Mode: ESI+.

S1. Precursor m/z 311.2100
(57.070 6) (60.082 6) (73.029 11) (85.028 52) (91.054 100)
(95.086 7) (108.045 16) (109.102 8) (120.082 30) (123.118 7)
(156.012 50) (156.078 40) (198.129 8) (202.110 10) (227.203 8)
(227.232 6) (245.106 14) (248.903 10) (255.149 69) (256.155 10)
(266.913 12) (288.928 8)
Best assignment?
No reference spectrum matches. No confident formula. Neutral losses: C4H8 to 255.149. Fragments with one fitting formula: 123.118 C9H15+, 109.102 C8H13+, 108.045 C6H6NO+, 95.086 C7H11+, 91.054 C7H7+, 85.028 C4H5O2+, 73.029 C3H5O2+, 60.082 C3H10N+, 57.070 C4H9+. Retention time: 198 s.

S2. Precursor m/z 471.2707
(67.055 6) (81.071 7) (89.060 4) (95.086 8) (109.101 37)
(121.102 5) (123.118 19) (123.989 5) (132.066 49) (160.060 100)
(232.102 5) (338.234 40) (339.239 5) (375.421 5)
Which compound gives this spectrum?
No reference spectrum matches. Tentative formulas, best first: C23H39N2O8+, score 0.16. Fragments with one fitting formula: 132.066 C5H10NO3+, 109.101 C8H13+, 95.086 C7H11+, 81.071 C6H9+, 67.055 C5H7+. Retention time: 255 s.

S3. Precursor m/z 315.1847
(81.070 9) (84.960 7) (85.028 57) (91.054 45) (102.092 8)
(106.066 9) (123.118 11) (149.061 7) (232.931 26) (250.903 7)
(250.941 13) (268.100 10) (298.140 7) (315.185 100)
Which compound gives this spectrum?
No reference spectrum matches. No confident formula. Fragments with one fitting formula: 106.066 C7H8N+, 91.054 C7H7+, 85.028 C4H5O2+, 81.070 C6H9+. Retention time: 222 s.

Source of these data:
Organism or sample type: Homo sapiens
MS platform: Q Exactive
Preparation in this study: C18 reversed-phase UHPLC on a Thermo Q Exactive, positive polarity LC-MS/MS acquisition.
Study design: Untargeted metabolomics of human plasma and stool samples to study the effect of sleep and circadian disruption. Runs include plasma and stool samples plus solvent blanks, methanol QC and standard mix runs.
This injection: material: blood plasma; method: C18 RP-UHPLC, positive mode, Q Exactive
Dataset: ONR HumanStudy
Accession: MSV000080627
